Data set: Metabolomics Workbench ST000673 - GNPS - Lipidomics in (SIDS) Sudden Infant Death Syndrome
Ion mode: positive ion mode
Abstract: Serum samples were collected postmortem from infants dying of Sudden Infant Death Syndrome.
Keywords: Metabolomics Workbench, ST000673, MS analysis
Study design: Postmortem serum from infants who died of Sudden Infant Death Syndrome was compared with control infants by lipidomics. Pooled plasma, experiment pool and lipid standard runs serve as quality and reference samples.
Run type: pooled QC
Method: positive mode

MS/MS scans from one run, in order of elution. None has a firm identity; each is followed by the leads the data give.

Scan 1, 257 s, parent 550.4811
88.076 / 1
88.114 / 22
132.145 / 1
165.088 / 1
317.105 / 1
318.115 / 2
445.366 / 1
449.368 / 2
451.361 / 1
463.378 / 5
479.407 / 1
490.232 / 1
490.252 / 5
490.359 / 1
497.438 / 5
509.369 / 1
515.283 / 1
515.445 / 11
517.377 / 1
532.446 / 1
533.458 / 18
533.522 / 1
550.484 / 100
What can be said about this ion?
Mass differences fit NH3 to 533.458, H2O + NH3 to 515.445. Formula: undetermined. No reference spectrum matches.

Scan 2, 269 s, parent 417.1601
57.073 / 2
83.050 / 1
147.018 / 2
147.116 / 6 = C11H15+
159.079 / 1
161.133 / 1 = C12H17+
165.031 / 1
193.042 / 1
205.040 / 1 = C4H15O5P2+
210.992 / 1 = C5H9O5P2+
213.165 / 1 = C16H21+
215.143 / 4 = C15H19O+
223.052 / 5 = C11H12O3P+
229.002 / 5 = C5H11O6P2+
243.174 / 1 = C17H23O+
271.205 / 4
279.113 / 6 = C8H25O6P2+
305.033 / 4 = C11H15O6P2+
335.176 / 10 = C19H28O3P+
361.096 / 11 = C15H23O6P2+
417.159 / 100 = precursor
Which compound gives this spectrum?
[M+H]+ of C19H30O6P2, probably CC(C)(C)c1ccc(OP2OCC3(COP(O)OC3)CO2)c(C(C)(C)C)c1. Likely class: Benzene and substituted derivatives. Confidence 0.79.
Candidates for C19H30O6P2 [M+H]+, with the chance of each: CC(C)(C)c1ccc(OP2OCC3(COP(O)OC3)CO2)c(C(C)(C)C)c1: 79%; something else: 21%

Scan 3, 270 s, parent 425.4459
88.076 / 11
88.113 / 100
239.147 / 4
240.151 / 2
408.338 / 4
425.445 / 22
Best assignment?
Fragments with one fitting formula: 88.113 C5H14N+, 88.076 C4H10NO+. Formula candidates: C27H57N2O+ (score 0.49, explains 67%). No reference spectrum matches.

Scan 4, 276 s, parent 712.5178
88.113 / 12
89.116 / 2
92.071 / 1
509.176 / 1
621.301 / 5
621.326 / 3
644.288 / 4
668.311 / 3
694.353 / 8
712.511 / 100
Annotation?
Fragments with one fitting formula: 92.071 C3H10NO2+, 88.113 C5H14N+. Formula: undetermined. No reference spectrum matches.

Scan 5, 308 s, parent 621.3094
159.072 / 1
175.037 / 1
215.139 / 1
215.150 / 1
223.050 / 8 = C4H17O6P2+
241.063 / 1
241.181 / 1
243.177 / 1
271.205 / 3 = C19H27O+
277.139 / 1
279.117 / 6 = C22H15+
279.141 / 1
295.117 / 1
335.179 / 6
397.062 / 3 = C17H19O7P2+
433.136 / 2
453.099 / 2
453.126 / 6 = C21H27O7P2+
509.185 / 26 = C25H35O7P2+
526.208 / 3
538.254 / 4
556.275 / 3 = C28H46O7P2+•
565.249 / 18 = C29H43O7P2+
621.311 / 100 = precursor
Identity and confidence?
C33H51O7P2+; most likely C33H50O7P2 as [M+H]+. No structure assigned. Likely class: Benzene and substituted derivatives. Confidence 0.89.
Candidates for C33H50O7P2 [M+H]+, with the chance of each: CC(C)(C)c1ccc(OP2OCC3(CO2)COP(=O)(Oc2ccc(C(C)(C)C)cc2C(C)(C)C)OC3)c(C(C)(C)C)c1: 30%; CC(C)(C)c1ccc(OP2(=O)OCC3(CO2)COP(=O)(c2ccc(C(C)(C)C)cc2C(C)(C)C)OC3)c(C(C)(C)C)c1 (in silico): 4%; something else: 66%

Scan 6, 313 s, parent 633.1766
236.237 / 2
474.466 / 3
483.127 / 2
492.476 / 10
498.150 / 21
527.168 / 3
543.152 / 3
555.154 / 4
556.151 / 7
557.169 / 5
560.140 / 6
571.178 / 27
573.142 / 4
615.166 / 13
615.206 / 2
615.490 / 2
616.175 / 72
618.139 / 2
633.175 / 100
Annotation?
Mass differences fit H2O to 615.166. Formula candidates: C26H32ClF2N4O10+ (score 0.50, explains 82%); C26H31F2N2O14+ (score 0.50, explains 82%). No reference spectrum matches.

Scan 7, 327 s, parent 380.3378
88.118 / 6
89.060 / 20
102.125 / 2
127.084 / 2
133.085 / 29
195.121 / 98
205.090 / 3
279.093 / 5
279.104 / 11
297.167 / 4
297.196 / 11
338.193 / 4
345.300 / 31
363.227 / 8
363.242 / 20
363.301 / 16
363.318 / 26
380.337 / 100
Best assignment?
Mass differences fit H2O + NH3 to 345.300. Fragments with one fitting formula: 89.060 C4H9O2+. Often a marker: 89.060 (polyethylene glycol unit); isomers are possible. Formula: undetermined. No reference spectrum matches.

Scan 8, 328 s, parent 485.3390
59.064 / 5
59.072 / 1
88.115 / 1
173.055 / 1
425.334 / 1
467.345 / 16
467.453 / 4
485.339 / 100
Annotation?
Composition C29H50KO3+; not identified further. This ion alone may not settle the call.
